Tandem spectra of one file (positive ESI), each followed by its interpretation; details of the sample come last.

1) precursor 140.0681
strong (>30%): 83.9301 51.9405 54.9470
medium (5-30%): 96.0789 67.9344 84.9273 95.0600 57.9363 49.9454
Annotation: Reads as inorganic or metal-containing ion.

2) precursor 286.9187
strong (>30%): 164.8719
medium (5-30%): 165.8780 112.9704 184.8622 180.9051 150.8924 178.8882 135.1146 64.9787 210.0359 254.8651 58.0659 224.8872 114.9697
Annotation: Reads as inorganic or metal-containing ion.

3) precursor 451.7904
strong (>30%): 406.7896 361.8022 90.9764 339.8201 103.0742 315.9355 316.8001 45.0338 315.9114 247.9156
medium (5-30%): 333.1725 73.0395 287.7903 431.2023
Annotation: Reads as inorganic or metal-containing ion.

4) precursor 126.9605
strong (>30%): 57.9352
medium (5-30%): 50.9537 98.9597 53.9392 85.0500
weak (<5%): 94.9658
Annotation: Reads as inorganic or metal-containing ion.

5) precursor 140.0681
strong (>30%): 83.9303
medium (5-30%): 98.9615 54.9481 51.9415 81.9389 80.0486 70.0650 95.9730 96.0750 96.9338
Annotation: Reads as inorganic or metal-containing ion.

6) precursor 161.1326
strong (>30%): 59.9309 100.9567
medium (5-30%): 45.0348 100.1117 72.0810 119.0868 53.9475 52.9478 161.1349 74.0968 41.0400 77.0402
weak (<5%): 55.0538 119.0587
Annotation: No formula scored well. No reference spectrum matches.

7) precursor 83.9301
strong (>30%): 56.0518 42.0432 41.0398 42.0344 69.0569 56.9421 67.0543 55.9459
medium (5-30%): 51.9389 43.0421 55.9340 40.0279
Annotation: Precursor loses CO to 55.9340. No formula scored well. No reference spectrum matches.

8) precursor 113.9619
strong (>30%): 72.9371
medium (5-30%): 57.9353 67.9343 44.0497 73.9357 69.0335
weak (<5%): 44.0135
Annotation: Reads as inorganic or metal-containing ion.

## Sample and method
Organism: Homo sapiens
MS platform: 6545 Q-TOF LC/MS
Title: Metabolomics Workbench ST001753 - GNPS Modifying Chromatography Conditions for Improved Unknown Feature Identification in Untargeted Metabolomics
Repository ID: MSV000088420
